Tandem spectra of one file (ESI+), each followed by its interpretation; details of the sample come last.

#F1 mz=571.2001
[(571.2001, 100) [C24H36NaO14+ (precursor)] | (181.0498, 32) [C9H9O4+] | (357.1164, 12) [C14H22NaO9+] | (175.0367, 10) [C8H8NaO3+] | (167.0704, 9) [C9H11O3+] | (213.0733, 7) [C8H14NaO5+] | (511.1825, 3) [C24H31O12+ (H5NaO2 lost)] | (193.0852, 2) [C11H13O3+] | (237.0757, 2) [C12H13O5+] | (70.0652, 2) | (235.0973, 2) [C13H15O4+] | (176.0408, 2) | (137.0590, 2) [C8H9O2+] | (239.0899, 2) [C10H16NaO5+] | (255.0831, 2) [C10H16NaO6+] | (109.0654, 2) [C7H9O+] | (123.0443, 1) [C7H7O2+] | (169.1418, 1) | (153.1022, 1)]
-> Likely formula C24H36O14 ([M+Na]+, ion C24H36NaO14+). It comes off at 159 s.

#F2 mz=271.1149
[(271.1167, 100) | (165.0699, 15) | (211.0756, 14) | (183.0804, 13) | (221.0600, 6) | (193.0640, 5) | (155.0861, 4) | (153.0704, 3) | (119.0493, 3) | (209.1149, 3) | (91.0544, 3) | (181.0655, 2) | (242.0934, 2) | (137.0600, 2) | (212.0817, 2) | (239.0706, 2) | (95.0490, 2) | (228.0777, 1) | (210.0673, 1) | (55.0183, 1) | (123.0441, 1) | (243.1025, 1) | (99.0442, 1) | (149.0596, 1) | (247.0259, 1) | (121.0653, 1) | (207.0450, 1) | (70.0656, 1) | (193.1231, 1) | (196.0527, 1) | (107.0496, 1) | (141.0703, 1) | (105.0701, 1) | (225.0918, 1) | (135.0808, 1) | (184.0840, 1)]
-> Reads as calcium adduct ion (CaC11H23N2OS+). It comes off at 160 s.

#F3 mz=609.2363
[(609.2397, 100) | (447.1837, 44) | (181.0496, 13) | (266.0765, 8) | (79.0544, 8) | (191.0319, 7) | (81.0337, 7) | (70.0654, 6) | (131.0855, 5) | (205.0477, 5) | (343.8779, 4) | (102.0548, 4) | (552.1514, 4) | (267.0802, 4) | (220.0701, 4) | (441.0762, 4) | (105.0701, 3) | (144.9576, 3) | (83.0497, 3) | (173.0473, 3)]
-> Precursor loses C6H10O5 to 447.1837. Low-mass fragments fit 131.0855 C10H11+, 105.0701 C8H9+, 102.0548 C4H8NO2+, 83.0497 C5H7O+, 81.0337 C5H5O+, 79.0544 C6H7+, 70.0654 C4H8N+. It comes off at 161 s.

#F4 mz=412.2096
[(184.0734, 100) [C5H15NO4P+] | (104.1070, 96) [C5H14NO+] | (86.0965, 20) [C5H12N+] | (124.9999, 7) [C2H6O4P+] | (60.0812, 6) [C3H10N+] | (394.1965, 6) | (109.1014, 5) [C8H13+] | (105.1105, 4) | (229.1431, 3)]
-> Tentatively the lipid LPC 9:1;O (C17H34NO8P, [M+H]+). It comes off at 161 s.

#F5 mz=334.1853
[(172.1333, 100) [C9H18NO2+ (C6H10O5 lost)] | (154.1227, 32) [C9H16NO+ (C6H12O6 lost)] | (85.0285, 9) [C4H5O2+] | (109.1012, 9) [C8H13+] | (127.0389, 7) [C6H7O3+] | (316.1927, 6) | (173.1365, 5) | (97.0285, 5) [C5H5O2+] | (69.0337, 4)]
-> Likely formula C15H27NO7 ([M+H]+, ion C15H28NO7+). It comes off at 161 s.

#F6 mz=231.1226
[(184.1697, 100) | (83.0857, 67) [C6H11+ (C5H8O5 lost)] | (175.0966, 44) [C8H15O4+ (C3H4O lost)] | (111.0805, 34) [C7H11O+ (C4H8O4 lost)] | (185.1731, 25) | (231.1205, 22) [C11H19O5+ (precursor)] | (157.0861, 14) [C8H13O3+ (C3H6O2 lost)] | (213.0435, 14) | (69.0702, 13) [C5H9+ (C6H10O5 lost)] | (55.0547, 13) [C4H7+ (C7H12O5 lost)] | (166.1591, 9) | (171.1169, 9) | (57.0340, 8) [C3H5O+ (C8H14O4 lost)] | (129.0910, 8) [C7H13O2+ (C4H6O3 lost)] | (72.0811, 7) | (151.0699, 7) | (95.0856, 6) [C7H11+ (C4H8O5 lost)] | (139.0754, 5) [C8H11O2+ (C3H8O3 lost)] | (117.0384, 4) | (93.0698, 4) [C7H9+ (C4H10O5 lost)] | (173.0961, 4) | (153.0184, 3)]
-> The ion is C11H19O5+. It comes off at 162 s.
Chance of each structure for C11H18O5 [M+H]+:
8-(oxiran-2-ylmethoxy)-8-oxooctanoic acid, O=C(O)CCCCCCC(=O)OCC1CO1 22%
something else 78%

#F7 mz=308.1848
[(308.1854, 100) [C17H26NO4+ (precursor)] | (222.1491, 25) [C13H20NO2+ (C4H6O2 lost)] | (204.1385, 25) [C13H18NO+ (C4H8O3 lost)] | (87.0442, 13) [C4H7O2+] | (234.0867, 3) | (290.1752, 2) [C17H24NO3+ (H2O lost)] | (267.1575, 2) | (223.1529, 2) | (148.9536, 2) | (205.1414, 2) | (99.0441, 1) [C5H7O2+] | (251.1257, 1) | (291.1200, 1) | (163.1113, 1) [C11H15O+ (C6H11NO3 lost)] | (289.1422, 1) | (291.1565, 1) | (123.0804, 1) [C8H11O+ (C9H15NO3 lost)] | (109.0648, 1) [C7H9O+ (C10H17NO3 lost)] | (71.0494, 1) | (125.0962, 1) | (106.0651, 1) | (150.9911, 1) | (83.0493, 1)]
-> Ion formula probably C17H26NO4+. This spectrum alone may not be enough to confirm it. It comes off at 162 s.

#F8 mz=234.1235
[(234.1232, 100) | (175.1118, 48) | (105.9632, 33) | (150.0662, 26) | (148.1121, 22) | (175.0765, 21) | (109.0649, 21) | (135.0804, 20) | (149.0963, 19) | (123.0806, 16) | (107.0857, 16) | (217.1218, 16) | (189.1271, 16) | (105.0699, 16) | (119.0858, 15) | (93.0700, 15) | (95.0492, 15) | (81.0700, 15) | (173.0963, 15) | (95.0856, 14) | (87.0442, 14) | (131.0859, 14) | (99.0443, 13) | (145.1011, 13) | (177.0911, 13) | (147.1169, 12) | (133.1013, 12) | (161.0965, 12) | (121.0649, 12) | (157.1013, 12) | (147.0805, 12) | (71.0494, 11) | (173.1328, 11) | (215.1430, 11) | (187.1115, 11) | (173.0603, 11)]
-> Low-mass fragments fit 173.1328 C13H17+, 157.1013 C12H13+, 149.0963 C10H13O+, 148.1121 C10H14N+, 145.1011 C11H13+, 135.0804 C9H11O+, 133.1013 C10H13+, 131.0859 C10H11+, 123.0806 C8H11O+, 121.0649 C8H9O+, 119.0858 C9H11+, 109.0649 C7H9O+, 107.0857 C8H11+, 105.0699 C8H9+, 99.0443 C5H7O2+, 95.0856 C7H11+, 95.0492 C6H7O+, 93.0700 C7H9+, 87.0442 C4H7O2+, 81.0700 C6H9+, 71.0494 C4H7O+. It comes off at 162 s.

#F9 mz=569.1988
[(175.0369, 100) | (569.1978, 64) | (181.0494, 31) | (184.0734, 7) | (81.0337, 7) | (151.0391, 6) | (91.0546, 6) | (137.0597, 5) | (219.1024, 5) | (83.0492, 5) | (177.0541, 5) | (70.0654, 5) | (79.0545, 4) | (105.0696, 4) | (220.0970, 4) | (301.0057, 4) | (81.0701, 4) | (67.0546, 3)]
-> Low-mass fragments fit 91.0546 C7H7+, 81.0337 C5H5O+. It comes off at 163 s.

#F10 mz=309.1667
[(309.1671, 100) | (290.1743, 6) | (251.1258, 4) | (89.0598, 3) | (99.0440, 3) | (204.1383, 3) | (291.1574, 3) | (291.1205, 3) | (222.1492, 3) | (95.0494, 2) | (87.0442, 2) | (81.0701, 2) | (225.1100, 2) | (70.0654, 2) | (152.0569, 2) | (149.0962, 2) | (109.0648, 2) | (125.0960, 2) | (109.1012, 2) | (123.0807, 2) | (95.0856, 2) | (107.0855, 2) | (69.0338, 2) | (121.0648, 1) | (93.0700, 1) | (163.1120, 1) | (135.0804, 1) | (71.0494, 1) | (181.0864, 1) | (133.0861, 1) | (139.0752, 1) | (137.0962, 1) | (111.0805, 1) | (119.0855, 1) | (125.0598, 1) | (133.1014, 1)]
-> Precursor loses H2O to 291.1574. Low-mass fragments fit 137.0962 C9H13O+, 133.1014 C10H13+, 133.0861 C6H13O3+, 125.0960 C8H13O+, 125.0598 C7H9O2+, 123.0807 C8H11O+, 119.0855 C9H11+, 111.0805 C7H11O+, 109.1012 C8H13+, 109.0648 C7H9O+, 107.0855 C8H11+, 99.0440 C5H7O2+, 95.0856 C7H11+, 95.0494 C6H7O+, 93.0700 C7H9+, 89.0598 C4H9O2+, 87.0442 C4H7O2+, 81.0701 C6H9+, 71.0494 C4H7O+, 70.0654 C4H8N+, 69.0338 C4H5O+. It comes off at 163 s.

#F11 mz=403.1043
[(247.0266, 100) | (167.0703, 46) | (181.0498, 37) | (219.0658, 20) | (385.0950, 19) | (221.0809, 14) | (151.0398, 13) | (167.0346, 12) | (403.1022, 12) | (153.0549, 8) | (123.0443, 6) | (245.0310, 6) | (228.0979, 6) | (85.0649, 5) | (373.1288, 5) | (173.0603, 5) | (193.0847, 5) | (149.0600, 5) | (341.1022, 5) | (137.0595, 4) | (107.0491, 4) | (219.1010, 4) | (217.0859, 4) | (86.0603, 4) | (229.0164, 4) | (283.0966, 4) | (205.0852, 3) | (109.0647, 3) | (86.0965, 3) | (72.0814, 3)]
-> Precursor loses H2O to 385.0950. Low-mass fragments fit 153.0549 C8H9O3+, 123.0443 C7H7O2+, 85.0649 C5H9O+. Candidate ion formulas, none certain: C11H24N4O8PS+, score 0.12. It comes off at 164 s.

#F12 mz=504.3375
[(89.0598, 100) [C4H9O2+] | (133.0860, 79) [C6H13O3+] | (177.1123, 29) [C8H17O4+] | (151.0390, 23) [C8H7O3+] | (181.0497, 15) [C9H9O4+] | (459.2809, 12) [C20H43O11+ (C2H7N lost)] | (87.0443, 5) [C4H7O2+] | (102.0916, 5) | (492.4047, 4) | (239.0915, 4) | (161.0588, 3) | (167.0696, 3)]
-> Tentatively CCOCCOCCOCCOCCOCCOCCOCCOCCOCCOCCO (C22H46O11, [M+NH4]+). Likely class: Organooxygen compounds. It comes off at 165 s.
Chance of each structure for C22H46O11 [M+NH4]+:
CCOCCOCCOCCOCCOCCOCCOCCOCCOCCOCCO 61%
OCCOCCOCCOCCOCCCCOCCOCCOCCOCCOCCO 3%
something else 36%

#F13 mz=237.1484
[(237.1484, 100) [C14H21O3+ (precursor)] | (191.1430, 29) [C13H19O+ (CH2O2 lost)] | (86.0602, 23) | (133.1012, 17) [C10H13+ (C4H8O3 lost)] | (151.1119, 16) [C10H15O+ (C4H6O2 lost)] | (173.1324, 11) [C13H17+ (CH2O2 + H2O lost)] | (215.0363, 9) | (109.0648, 9) [C7H9O+ (C7H12O2 lost)] | (219.1012, 9) | (99.0443, 8) [C5H7O2+ (C9H14O lost)] | (107.0857, 8) [C8H11+ (C6H10O3 lost)] | (149.0960, 8) [C10H13O+ (C4H8O2 lost)] | (95.0492, 7) [C6H7O+ (C8H14O2 lost)] | (131.0855, 7) [C10H11+ (C4H10O3 lost)] | (135.0805, 7) [C9H11O+ (C5H10O2 lost)] | (95.0855, 7) [C7H11+ (C7H10O3 lost)] | (219.1371, 7) | (177.0913, 7) [C11H13O2+ (C3H8O lost)] | (153.0910, 7) [C9H13O2+ (C5H8O lost)] | (81.0702, 7) [C6H9+ (C8H12O3 lost)] | (125.0962, 7) [C8H13O+ (C6H8O2 lost)] | (109.1013, 6) [C8H13+ (C6H8O3 lost)] | (151.0202, 6) | (93.0699, 6) [C7H9+ (C7H12O3 lost)] | (145.1009, 6) [C11H13+ (C3H8O3 lost)] | (105.0699, 5) [C8H9+ (C6H12O3 lost)] | (159.1168, 5) [C12H15+ (C2H6O3 lost)] | (121.1011, 5) [C9H13+ (C5H8O3 lost)] | (215.0585, 4) | (121.0652, 4) [C8H9O+ (C6H12O2 lost)] | (135.1168, 4) [C10H15+ (C4H6O3 lost)] | (159.0812, 4) [C11H11O+ (C3H10O2 lost)] | (97.0649, 4) [C6H9O+ (C8H12O2 lost)] | (119.0852, 4) [C9H11+ (C5H10O3 lost)] | (111.0440, 4) [C6H7O2+ (C8H14O lost)] | (191.1076, 4) [C12H15O2+ (C2H6O lost)]]
-> Likely formula C14H20O3 ([M+H]+, ion C14H21O3+). It comes off at 165 s.

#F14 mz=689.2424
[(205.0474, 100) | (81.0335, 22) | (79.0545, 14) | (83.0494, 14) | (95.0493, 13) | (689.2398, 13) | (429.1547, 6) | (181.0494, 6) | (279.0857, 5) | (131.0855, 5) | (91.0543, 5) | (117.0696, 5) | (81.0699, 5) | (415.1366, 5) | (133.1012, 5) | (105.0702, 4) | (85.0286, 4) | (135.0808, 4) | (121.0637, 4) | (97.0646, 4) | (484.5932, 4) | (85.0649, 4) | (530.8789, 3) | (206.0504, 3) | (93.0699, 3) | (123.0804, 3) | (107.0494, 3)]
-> Low-mass fragments fit 131.0855 C10H11+, 95.0493 C6H7O+, 91.0543 C7H7+, 83.0494 C5H7O+, 81.0335 C5H5O+, 79.0545 C6H7+. Candidate ion formulas, none certain: C32H42NaO15+, score 0.14. It comes off at 166 s.

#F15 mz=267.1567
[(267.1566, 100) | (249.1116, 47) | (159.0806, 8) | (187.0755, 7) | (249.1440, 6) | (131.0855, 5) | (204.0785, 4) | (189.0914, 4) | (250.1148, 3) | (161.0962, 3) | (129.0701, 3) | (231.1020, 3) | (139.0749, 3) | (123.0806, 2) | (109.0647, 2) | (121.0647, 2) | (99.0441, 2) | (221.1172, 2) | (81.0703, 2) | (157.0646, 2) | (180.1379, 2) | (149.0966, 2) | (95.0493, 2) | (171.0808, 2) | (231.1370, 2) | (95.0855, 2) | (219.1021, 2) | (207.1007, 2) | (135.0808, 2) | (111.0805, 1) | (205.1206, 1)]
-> No annotation. It comes off at 166 s.

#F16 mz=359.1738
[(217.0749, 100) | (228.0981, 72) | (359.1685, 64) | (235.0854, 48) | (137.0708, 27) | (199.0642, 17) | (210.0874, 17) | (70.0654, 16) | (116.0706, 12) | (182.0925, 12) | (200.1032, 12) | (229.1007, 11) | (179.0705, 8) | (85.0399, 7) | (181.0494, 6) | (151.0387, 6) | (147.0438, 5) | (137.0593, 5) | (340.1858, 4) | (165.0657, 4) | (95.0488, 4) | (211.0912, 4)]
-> Reads as metal adduct ion. A better scan would help confirm this. It comes off at 166 s.

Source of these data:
Acquired on: Q Exactive
Study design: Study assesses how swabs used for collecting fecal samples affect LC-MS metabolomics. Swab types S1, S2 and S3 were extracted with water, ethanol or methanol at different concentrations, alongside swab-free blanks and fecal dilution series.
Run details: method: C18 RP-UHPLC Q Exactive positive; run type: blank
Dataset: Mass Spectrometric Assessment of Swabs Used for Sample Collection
